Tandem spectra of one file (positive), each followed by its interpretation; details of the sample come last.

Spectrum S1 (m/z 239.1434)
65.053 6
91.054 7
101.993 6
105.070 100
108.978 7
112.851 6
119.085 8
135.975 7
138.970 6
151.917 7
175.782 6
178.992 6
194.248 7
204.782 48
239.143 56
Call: Ion C17H19O+, likely [M+H]+ of C17H18O; structure open. This scan alone may not settle the call. It comes off at 946 s.
Peaks: 239.143 = C17H19O+ precursor; 119.085 = C9H11+; 105.070 = C8H9+; 91.054 = C7H7+

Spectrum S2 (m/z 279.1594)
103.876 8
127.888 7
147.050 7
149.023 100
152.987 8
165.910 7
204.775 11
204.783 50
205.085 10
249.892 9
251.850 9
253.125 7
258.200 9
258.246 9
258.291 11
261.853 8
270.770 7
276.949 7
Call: [M+H]+ of C16H22O4; a weak lead is Dibutyl phthalate, CCCCOC(=O)c1ccccc1C(=O)OCCCC or something close to it. Likely class: Benzene and substituted derivatives. It comes off at 971 s.
Ranked candidates for C16H22O4 [M+H]+: Dibutyl phthalate, CCCCOC(=O)c1ccccc1C(=O)OCCCC, p=0.25; Butyl isobutyl phthalate, CCCCOC(=O)c1ccccc1C(=O)OCC(C)C, p=0.06; Diisobutyl phthalate, CC(C)COC(=O)c1ccccc1C(=O)OCC(C)C, p=0.04; something else, p=0.65
Peaks: 205.085 = C12H13O3+ (C4H10O lost); 149.023 = C8H5O3+

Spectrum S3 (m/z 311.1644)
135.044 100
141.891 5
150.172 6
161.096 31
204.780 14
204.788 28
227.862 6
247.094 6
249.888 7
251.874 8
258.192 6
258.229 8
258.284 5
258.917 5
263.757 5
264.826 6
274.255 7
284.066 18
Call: [M+H]+ of C20H22O3; a weak lead is Avobenzone, COc1ccc(C(=O)CC(=O)c2ccc(C(C)(C)C)cc2)cc1 or something close to it. Likely class: Linear 1,3-diarylpropanoids. This scan alone may not settle the call. It comes off at 850 s.
Ranked candidates for C20H22O3 [M+H]+: Avobenzone, COc1ccc(C(=O)CC(=O)c2ccc(C(C)(C)C)cc2)cc1, p=0.31; something else, p=0.69
Peaks: 161.096 = C11H13O+; 135.044 = C8H7O2+

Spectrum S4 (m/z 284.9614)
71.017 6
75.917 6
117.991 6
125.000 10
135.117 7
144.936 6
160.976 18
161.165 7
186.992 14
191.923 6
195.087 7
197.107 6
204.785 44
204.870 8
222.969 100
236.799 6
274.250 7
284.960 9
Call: Tentatively Tris(2-chloroethyl) phosphate, O=P(OCCCl)(OCCCl)OCCCl (C6H12Cl3O4P, [M+H]+). Likely class: Organic phosphoric acids and derivatives. It comes off at 837 s.
Ranked candidates for C6H12Cl3O4P [M+H]+: Tris(2-chloroethyl) phosphate, O=P(OCCCl)(OCCCl)OCCCl, p=0.61; something else, p=0.39

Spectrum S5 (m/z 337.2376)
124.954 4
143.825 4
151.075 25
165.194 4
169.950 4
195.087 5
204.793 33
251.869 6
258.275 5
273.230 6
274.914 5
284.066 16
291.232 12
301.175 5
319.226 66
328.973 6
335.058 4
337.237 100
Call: Ion C20H33O4+, likely [M+H]+ of C20H32O4; structure open. It comes off at 710 s.
Peaks: 337.237 = C20H33O4+ precursor; 319.226 = C20H31O3+ (H2O lost); 291.232 = C19H31O2+ (CH2O2 lost); 151.075 = C9H11O2+

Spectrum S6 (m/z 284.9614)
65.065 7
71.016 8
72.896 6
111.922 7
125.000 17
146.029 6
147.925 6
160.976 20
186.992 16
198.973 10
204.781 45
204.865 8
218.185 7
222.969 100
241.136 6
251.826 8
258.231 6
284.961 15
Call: Tentatively Tris(2-chloroethyl) phosphate, O=P(OCCCl)(OCCCl)OCCCl (C6H12Cl3O4P, [M+H]+). This scan alone may not settle the call. It comes off at 906 s.
Ranked candidates for C6H12Cl3O4P [M+H]+: Tris(2-chloroethyl) phosphate, O=P(OCCCl)(OCCCl)OCCCl, p=0.58; something else, p=0.42

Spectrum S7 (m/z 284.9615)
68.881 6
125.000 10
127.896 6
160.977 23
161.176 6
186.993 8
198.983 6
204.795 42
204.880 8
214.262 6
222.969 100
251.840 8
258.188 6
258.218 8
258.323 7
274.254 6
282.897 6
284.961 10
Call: Tentatively Tris(2-chloroethyl) phosphate, O=P(OCCCl)(OCCCl)OCCCl (C6H12Cl3O4P, [M+H]+). Likely class: Organic phosphoric acids and derivatives. It comes off at 651 s.
Ranked candidates for C6H12Cl3O4P [M+H]+: Tris(2-chloroethyl) phosphate, O=P(OCCCl)(OCCCl)OCCCl, p=0.61; something else, p=0.39

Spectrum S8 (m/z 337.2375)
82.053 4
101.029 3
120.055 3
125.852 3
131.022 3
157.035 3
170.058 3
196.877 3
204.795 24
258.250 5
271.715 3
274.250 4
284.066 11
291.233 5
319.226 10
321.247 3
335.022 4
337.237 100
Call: Best ion formula, uncertain: C20H33O4+. It comes off at 651 s.

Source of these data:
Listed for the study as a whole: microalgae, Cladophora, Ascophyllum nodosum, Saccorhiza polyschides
Acquired on: LTQ Orbitrap
Preparation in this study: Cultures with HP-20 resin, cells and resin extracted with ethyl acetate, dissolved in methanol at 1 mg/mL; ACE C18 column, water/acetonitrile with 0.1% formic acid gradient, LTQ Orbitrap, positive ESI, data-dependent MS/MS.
Strain: CCAP 7-2B
Material: microalgal culture extract
Extract: ethyl acetate
Data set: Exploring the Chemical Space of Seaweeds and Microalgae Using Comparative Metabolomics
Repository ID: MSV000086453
